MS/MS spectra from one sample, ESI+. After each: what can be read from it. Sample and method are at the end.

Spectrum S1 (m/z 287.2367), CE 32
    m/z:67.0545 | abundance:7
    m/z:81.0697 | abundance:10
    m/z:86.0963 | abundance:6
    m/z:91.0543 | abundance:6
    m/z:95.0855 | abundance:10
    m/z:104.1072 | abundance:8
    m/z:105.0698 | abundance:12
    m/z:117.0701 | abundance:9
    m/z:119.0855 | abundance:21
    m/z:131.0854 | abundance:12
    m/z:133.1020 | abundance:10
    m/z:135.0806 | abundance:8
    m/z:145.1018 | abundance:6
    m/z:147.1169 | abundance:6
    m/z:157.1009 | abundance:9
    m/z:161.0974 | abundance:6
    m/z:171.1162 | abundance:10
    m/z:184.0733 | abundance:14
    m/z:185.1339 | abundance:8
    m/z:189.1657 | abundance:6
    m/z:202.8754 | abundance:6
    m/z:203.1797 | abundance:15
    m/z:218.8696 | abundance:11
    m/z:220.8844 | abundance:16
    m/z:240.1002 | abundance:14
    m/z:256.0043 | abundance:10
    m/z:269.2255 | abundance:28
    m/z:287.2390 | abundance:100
Losses from the precursor: H2O to 269.2255. Small ions: 157.1009 C12H13+, 147.1169 C11H15+, 145.1018 C11H13+, 135.0806 C9H11O+, 131.0854 C10H11+, 119.0855 C9H11+, 117.0701 C9H9+, 105.0698 C8H9+, 95.0855 C7H11+, 91.0543 C7H7+, 86.0963 C5H12N+, 81.0697 C6H9+, 67.0545 C5H7+. Possible markers: 91.0543 (benzyl or tropylium). The spectrum may be mixed. It comes off at 935 s.

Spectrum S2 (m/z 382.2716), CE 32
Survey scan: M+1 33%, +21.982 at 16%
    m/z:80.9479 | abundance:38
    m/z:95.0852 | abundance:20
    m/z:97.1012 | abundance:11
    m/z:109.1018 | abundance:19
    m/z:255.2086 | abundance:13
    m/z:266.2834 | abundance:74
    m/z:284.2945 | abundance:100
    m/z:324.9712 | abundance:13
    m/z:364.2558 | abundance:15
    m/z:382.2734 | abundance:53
Tentative composition C20H41KNO3+. This ion alone may not settle the call. It comes off at 920 s.

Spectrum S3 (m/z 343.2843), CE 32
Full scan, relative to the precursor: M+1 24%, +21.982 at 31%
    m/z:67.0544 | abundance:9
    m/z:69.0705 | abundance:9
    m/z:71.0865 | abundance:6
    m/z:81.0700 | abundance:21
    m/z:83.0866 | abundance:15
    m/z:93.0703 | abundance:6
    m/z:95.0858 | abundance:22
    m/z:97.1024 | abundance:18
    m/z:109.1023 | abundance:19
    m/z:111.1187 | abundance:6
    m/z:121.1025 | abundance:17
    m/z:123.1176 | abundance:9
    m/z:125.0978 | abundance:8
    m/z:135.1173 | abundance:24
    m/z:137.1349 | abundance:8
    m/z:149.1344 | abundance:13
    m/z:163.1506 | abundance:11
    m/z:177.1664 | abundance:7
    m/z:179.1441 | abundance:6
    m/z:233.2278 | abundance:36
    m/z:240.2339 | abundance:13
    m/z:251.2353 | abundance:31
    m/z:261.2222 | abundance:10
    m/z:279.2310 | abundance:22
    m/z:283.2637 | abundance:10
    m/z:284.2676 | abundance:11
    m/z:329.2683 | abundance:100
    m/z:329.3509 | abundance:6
Likely formula C20H38O4 ([M+H]+, ion C20H39O4+). It comes off at 923 s.

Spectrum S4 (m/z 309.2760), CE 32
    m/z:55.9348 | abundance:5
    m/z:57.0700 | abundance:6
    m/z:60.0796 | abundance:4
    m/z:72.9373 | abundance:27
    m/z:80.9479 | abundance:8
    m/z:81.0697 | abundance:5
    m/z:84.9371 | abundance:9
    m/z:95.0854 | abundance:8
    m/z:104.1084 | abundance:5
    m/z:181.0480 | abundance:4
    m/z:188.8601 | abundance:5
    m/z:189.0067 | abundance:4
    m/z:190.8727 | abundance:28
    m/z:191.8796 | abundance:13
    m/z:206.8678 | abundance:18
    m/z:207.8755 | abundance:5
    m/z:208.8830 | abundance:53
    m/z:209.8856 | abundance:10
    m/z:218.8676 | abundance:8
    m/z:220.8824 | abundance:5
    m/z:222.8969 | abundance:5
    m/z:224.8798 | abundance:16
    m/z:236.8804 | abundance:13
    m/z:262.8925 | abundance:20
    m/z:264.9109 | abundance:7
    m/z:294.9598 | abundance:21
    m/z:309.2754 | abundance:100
Small ions: 95.0854 C7H11+, 81.0697 C6H9+, 57.0700 C4H9+. The spectrum may be mixed. It comes off at 955 s.

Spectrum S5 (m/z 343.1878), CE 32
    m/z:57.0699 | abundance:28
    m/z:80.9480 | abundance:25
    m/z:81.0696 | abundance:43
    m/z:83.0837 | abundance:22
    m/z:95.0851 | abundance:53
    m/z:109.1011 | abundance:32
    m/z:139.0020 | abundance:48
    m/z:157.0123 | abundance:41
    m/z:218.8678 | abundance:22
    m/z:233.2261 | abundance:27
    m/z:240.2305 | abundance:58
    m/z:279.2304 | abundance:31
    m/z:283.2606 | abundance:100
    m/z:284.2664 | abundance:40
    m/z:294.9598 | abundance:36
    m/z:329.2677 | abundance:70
Tentative composition C17H23N6O2+. The call may need more than this one scan. The spectrum may be mixed. It comes off at 936 s.

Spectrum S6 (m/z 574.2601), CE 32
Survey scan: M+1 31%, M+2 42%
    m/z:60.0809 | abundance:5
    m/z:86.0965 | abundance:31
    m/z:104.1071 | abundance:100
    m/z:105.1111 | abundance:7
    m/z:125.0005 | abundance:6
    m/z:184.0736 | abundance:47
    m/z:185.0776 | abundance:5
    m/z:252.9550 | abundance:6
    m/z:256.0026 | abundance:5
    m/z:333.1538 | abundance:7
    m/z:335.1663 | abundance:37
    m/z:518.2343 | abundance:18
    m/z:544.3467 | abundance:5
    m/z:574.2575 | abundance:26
Small ions: 104.1071 C5H14NO+, 86.0965 C5H12N+. Possible markers: 104.1071 (choline). It comes off at 928 s.

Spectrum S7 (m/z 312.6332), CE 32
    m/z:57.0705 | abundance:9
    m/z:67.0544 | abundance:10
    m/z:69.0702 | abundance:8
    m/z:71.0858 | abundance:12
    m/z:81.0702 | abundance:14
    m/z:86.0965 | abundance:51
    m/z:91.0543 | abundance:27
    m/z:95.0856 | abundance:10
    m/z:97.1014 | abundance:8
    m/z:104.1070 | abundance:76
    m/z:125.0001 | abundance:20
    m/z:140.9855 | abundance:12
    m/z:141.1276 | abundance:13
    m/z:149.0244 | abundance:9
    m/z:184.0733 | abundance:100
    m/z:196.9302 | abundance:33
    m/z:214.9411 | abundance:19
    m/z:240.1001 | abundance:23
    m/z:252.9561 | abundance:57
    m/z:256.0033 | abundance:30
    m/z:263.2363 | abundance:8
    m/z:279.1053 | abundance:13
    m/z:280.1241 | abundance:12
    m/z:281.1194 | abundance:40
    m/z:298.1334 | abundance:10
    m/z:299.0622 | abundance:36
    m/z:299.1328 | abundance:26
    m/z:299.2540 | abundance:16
Small ions: 104.1070 C5H14NO+, 97.1014 C7H13+, 95.0856 C7H11+, 91.0543 C7H7+, 86.0965 C5H12N+, 81.0702 C6H9+, 71.0858 C5H11+, 69.0702 C5H9+, 67.0544 C5H7+, 57.0705 C4H9+. Possible markers: 104.1070 (choline), 91.0543 (benzyl or tropylium). The spectrum may be mixed. It comes off at 926 s.

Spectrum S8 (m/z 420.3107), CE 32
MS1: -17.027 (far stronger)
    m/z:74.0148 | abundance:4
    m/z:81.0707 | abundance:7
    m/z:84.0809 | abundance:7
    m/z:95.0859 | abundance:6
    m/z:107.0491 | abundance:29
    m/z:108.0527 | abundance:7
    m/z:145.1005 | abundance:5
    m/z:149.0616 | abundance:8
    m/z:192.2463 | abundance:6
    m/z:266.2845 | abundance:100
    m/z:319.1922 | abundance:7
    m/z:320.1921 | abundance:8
Tentative composition C25H42NO4+. It comes off at 959 s.
Peak assignments: 81.0707 C6H9+ | 84.0809 C5H10N+ | 95.0859 C7H11+ | 107.0491 C7H7O+ | 145.1005 C11H13+ | 266.2845 C18H36N+

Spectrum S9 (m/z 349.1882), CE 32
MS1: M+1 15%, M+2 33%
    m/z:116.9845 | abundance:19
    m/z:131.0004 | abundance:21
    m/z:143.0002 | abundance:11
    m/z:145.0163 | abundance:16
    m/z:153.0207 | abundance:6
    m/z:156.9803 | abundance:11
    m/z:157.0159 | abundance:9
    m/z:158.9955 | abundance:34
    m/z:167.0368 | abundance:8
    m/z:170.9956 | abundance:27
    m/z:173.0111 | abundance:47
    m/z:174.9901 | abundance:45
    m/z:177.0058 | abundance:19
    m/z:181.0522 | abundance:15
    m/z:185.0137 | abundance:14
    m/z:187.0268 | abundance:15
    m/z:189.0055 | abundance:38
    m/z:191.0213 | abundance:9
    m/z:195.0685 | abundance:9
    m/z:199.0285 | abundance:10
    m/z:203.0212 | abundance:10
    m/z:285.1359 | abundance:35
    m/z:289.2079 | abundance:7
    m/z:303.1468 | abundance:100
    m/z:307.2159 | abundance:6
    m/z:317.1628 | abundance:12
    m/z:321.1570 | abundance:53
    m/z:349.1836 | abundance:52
Tentative formulas, best first: C16H30ClN2O4+ (86% of fragment height). Losses from the precursor: C2H4 to 321.1570, CH4O to 317.1628, C2H6O to 303.1468. It comes off at 956 s.

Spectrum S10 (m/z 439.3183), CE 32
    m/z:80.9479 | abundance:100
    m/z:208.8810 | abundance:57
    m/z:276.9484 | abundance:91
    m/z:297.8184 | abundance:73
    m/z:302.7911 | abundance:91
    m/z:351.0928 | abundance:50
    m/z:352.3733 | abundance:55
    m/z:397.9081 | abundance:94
Ion formula C27H44NaO3+; adduct and structure open. This ion alone may not settle the call. The spectrum may be mixed. It comes off at 923 s.

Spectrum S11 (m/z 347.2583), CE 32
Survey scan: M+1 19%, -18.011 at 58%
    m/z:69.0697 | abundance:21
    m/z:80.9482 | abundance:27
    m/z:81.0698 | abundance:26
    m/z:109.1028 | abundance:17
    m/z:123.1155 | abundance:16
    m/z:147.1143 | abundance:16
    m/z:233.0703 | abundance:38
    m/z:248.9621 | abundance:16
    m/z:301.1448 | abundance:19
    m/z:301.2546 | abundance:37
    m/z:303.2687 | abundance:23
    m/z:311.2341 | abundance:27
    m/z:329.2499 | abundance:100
Losses from the precursor: CO2 to 303.2687. Small ions: 81.0698 C6H9+, 69.0697 C5H9+. It comes off at 923 s.

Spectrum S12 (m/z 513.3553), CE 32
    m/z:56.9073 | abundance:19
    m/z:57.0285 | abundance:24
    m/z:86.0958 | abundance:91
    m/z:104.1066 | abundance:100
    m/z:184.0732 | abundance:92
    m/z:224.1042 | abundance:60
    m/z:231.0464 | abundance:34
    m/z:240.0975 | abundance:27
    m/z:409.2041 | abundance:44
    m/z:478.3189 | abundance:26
Small ions: 104.1066 C5H14NO+. Possible markers: 104.1066 (choline). The spectrum may be mixed. It comes off at 940 s.

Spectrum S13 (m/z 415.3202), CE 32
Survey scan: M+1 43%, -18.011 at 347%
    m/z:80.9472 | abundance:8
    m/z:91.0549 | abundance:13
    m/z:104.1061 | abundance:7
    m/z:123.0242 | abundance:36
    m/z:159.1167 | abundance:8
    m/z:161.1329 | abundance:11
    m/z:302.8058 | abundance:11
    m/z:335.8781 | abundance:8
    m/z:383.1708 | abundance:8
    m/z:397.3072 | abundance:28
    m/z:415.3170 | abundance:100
Small ions: 161.1329 C12H17+, 159.1167 C12H15+. It comes off at 917 s.

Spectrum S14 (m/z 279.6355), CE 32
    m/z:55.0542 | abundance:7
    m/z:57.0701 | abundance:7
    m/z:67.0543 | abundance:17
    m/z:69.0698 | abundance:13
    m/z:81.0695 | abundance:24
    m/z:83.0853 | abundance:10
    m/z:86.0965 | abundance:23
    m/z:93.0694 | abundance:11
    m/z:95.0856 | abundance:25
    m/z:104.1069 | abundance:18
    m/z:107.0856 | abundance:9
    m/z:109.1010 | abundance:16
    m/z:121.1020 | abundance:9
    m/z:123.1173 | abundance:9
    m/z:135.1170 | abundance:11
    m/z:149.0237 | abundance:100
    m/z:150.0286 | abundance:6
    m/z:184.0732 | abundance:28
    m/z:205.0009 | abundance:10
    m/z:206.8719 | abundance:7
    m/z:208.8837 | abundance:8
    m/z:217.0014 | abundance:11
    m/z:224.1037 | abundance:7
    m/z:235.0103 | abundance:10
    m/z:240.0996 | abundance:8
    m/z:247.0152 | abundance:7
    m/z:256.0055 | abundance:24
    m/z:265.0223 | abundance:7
Small ions: 69.0698 C5H9+, 67.0543 C5H7+, 57.0701 C4H9+, 55.0542 C4H7+. The spectrum may be mixed. It comes off at 952 s.

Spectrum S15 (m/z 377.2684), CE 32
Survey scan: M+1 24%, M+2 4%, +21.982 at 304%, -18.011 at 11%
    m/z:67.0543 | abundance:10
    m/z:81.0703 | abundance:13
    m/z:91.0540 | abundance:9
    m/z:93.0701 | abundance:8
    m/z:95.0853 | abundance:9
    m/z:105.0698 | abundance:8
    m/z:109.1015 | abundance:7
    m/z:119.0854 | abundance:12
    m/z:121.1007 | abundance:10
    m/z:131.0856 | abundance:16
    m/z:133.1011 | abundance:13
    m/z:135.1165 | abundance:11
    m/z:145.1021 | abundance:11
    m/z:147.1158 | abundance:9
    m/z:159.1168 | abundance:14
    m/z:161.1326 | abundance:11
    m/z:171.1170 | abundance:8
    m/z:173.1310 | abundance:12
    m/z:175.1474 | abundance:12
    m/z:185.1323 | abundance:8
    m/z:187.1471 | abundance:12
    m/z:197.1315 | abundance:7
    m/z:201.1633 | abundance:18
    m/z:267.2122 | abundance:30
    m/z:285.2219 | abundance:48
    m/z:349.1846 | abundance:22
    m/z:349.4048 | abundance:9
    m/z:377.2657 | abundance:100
Small ions: 171.1170 C13H15+, 161.1326 C12H17+, 159.1168 C12H15+, 135.1165 C10H15+, 133.1011 C10H13+, 131.0856 C10H11+, 121.1007 C9H13+, 119.0854 C9H11+, 109.1015 C8H13+, 105.0698 C8H9+, 95.0853 C7H11+, 93.0701 C7H9+, 91.0540 C7H7+, 81.0703 C6H9+, 67.0543 C5H7+. Possible markers: 91.0540 (benzyl or tropylium). It comes off at 939 s.

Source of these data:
Sample origin: Homo sapiens
Mass spectrometer: Thermo Q Exactive HF-X Orbitrap
Material: NIST SRM 1950 blood plasma
Run type: standard
Sample: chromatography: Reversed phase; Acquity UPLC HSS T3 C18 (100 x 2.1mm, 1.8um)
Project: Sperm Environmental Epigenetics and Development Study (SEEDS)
